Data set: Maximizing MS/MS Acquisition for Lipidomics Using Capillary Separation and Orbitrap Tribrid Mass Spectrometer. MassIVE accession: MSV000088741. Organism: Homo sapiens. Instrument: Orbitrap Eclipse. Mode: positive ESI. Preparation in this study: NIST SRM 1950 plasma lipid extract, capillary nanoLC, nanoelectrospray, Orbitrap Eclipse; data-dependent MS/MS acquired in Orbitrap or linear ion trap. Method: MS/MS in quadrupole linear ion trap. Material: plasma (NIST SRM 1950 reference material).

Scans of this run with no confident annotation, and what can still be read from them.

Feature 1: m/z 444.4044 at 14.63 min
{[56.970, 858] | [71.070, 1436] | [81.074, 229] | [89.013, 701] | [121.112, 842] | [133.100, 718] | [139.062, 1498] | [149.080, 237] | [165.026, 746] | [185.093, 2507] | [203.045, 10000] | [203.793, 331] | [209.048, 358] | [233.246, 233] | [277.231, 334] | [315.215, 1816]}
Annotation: Ion formula probably C26H54NO4+. This scan alone may not settle the call. Some main peaks are unassigned, so the spectrum may be mixed.

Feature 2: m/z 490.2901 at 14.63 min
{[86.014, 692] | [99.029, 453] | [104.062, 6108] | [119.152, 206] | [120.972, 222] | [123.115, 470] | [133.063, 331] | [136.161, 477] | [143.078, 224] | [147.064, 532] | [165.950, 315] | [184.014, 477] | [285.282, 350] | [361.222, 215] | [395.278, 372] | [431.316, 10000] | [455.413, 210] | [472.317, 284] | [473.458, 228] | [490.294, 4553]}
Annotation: The ion is C22H46NNaO7P+. This scan alone may not settle the call.

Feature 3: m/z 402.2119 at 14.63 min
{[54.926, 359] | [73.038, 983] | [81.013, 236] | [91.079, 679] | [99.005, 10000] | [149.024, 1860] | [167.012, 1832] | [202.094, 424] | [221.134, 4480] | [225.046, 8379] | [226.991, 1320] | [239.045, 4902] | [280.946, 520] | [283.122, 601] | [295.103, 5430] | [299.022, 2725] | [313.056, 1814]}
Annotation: Ion formula probably C19H32NO8+. This scan alone may not settle the call. Some main peaks are unassigned, so the spectrum may be mixed.

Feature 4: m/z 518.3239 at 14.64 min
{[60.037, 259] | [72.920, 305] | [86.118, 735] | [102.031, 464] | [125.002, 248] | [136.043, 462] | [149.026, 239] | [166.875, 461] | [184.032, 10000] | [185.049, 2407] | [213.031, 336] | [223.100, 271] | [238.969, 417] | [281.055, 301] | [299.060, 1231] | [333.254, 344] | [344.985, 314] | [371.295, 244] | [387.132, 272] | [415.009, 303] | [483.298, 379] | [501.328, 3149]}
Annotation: The ion is C26H49NO7P+. This scan alone may not settle the call.

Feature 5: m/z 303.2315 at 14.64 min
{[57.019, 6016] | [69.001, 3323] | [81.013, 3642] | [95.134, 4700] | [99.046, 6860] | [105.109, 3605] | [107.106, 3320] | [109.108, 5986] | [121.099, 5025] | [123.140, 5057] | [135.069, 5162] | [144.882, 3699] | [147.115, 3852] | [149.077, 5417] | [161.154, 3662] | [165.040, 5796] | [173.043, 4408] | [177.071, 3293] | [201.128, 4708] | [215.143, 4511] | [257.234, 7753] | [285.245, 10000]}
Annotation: Ion formula probably C20H31O2+. Some main peaks are unassigned, so the spectrum may be mixed.

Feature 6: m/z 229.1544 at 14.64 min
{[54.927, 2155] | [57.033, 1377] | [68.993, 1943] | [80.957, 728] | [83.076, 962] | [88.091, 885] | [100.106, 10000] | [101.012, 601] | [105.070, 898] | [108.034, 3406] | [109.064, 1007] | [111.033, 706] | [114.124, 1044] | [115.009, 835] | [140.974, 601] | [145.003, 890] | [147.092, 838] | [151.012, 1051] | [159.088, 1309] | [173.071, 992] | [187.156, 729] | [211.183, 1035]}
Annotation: Ion formula probably C11H21N2O3+. This scan alone may not settle the call. Some main peaks are unassigned, so the spectrum may be mixed.

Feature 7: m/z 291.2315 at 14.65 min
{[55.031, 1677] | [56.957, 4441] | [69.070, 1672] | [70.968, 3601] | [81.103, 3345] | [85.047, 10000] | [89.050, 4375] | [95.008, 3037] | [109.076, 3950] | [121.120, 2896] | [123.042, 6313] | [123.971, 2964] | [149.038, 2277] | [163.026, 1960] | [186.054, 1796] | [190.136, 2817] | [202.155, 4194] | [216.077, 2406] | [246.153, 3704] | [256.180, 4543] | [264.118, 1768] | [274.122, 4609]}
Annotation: Ion formula probably C19H31O2+. This scan alone may not settle the call. Some main peaks are unassigned, so the spectrum may be mixed.

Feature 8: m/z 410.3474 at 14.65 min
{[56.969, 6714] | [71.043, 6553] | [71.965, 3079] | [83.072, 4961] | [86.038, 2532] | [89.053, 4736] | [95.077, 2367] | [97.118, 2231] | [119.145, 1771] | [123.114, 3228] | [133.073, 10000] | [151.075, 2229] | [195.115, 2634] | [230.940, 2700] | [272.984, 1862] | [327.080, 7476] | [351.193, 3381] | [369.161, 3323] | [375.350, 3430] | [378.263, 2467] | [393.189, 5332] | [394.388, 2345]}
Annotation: Ion formula probably C21H48NO6+. This scan alone may not settle the call. Some main peaks are unassigned, so the spectrum may be mixed.

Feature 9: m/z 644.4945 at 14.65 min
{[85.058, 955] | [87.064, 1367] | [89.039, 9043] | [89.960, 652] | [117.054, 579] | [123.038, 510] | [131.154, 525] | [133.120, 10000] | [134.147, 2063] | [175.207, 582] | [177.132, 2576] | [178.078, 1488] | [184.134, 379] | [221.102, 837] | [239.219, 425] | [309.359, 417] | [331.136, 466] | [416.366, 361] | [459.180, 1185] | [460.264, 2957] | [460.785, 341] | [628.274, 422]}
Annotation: No confident match or formula.

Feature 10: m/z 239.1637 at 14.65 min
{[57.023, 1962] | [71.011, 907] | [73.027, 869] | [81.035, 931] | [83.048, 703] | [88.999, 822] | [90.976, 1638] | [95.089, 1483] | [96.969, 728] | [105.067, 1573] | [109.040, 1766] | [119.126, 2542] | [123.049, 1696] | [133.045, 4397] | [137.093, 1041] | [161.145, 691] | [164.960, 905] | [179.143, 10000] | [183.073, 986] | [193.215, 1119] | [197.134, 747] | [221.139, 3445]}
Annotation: Ion formula probably C14H23O3+. Some main peaks are unassigned, so the spectrum may be mixed.

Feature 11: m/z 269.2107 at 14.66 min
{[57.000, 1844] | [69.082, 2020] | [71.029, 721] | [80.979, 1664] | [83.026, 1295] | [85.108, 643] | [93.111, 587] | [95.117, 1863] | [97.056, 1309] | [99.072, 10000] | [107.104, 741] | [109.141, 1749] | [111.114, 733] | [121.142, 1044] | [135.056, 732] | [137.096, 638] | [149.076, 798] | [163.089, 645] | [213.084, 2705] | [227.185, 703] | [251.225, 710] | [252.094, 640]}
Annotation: Ion formula probably C16H29O3+. This scan alone may not settle the call. Some main peaks are unassigned, so the spectrum may be mixed.

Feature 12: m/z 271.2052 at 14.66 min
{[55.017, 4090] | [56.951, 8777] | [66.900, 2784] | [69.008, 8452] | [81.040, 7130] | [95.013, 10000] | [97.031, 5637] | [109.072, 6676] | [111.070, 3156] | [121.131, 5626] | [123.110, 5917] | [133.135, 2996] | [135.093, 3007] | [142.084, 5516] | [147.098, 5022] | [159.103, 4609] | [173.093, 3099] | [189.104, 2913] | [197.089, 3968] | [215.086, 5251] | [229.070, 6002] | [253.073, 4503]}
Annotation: Unknown.

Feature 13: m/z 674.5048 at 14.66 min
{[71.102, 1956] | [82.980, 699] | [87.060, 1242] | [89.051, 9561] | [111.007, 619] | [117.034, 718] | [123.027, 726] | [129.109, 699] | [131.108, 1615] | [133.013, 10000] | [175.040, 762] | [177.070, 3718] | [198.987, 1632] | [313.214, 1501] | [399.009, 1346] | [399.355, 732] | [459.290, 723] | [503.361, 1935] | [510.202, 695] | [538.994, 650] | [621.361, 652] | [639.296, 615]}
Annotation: Ion formula probably C33H72NO12+. This scan alone may not settle the call.

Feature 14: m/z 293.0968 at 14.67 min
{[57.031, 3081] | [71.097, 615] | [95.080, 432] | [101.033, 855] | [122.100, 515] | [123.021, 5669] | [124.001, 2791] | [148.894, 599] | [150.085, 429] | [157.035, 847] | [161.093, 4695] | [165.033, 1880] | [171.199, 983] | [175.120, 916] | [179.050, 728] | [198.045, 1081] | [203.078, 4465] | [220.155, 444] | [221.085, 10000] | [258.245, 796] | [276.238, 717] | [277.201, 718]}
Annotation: Ion formula probably C19H14FO2+. This scan alone may not settle the call. Some main peaks are unassigned, so the spectrum may be mixed.

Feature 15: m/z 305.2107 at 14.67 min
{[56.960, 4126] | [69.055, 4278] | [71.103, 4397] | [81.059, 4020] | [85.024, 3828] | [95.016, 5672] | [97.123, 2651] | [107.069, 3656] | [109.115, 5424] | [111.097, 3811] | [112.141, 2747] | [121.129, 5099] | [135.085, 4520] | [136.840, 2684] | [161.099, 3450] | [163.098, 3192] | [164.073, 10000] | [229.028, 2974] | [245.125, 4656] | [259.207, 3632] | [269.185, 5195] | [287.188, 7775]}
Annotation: Ion formula probably C19H29O3+. This scan alone may not settle the call. Some main peaks are unassigned, so the spectrum may be mixed.

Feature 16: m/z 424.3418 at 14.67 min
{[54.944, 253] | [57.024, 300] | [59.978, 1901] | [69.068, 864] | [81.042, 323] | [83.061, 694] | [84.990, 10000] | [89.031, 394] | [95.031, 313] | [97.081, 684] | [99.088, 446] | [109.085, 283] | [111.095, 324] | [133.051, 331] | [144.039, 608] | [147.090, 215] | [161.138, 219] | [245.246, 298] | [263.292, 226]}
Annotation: The ion is C25H46NO4+. This scan alone may not settle the call.

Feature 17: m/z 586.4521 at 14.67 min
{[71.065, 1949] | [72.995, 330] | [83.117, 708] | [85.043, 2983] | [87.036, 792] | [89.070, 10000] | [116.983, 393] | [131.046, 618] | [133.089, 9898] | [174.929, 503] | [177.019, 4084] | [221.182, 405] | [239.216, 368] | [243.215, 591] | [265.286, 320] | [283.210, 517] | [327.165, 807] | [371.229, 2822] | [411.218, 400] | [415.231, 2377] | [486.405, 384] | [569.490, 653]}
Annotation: The ion is C29H64NO10+. This scan alone may not settle the call.

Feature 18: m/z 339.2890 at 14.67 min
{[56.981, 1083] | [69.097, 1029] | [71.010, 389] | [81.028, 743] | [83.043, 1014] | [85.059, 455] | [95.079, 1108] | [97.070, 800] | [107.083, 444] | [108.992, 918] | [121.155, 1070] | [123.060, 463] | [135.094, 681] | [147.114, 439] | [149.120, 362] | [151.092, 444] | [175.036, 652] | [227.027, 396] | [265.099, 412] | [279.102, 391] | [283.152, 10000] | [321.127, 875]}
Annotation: Ion formula probably C21H39O3+. This scan alone may not settle the call. Some main peaks are unassigned, so the spectrum may be mixed.

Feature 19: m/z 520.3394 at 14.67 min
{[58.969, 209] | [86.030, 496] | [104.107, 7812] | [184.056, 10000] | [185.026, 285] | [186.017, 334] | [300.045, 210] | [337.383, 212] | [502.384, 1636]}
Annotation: Ion formula probably C26H51NO7P+.

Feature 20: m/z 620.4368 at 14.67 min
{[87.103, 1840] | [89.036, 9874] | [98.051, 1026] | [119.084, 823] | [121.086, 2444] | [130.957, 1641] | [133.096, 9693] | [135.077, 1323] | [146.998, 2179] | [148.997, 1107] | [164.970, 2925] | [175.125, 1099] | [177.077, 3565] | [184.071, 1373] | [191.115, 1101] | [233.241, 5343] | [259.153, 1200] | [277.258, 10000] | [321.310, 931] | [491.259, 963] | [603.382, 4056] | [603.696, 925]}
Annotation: The ion is C32H62NO10+. This scan alone may not settle the call. Some main peaks are unassigned, so the spectrum may be mixed.

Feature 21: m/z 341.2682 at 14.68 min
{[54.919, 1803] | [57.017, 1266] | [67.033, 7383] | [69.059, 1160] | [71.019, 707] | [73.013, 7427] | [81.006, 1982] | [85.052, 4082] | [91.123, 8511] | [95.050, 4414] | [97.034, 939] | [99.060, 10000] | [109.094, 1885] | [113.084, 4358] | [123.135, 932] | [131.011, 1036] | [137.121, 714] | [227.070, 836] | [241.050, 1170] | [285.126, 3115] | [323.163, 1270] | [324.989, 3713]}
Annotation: Ion formula probably C20H37O4+. This scan alone may not settle the call. Some main peaks are unassigned, so the spectrum may be mixed.

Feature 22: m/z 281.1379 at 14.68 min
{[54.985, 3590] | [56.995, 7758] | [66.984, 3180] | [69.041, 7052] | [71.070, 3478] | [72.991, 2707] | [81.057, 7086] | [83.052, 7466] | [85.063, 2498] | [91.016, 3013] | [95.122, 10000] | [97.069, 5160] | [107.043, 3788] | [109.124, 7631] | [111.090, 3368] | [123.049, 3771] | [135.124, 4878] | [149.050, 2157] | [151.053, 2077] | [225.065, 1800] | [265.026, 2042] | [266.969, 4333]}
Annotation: No annotation.
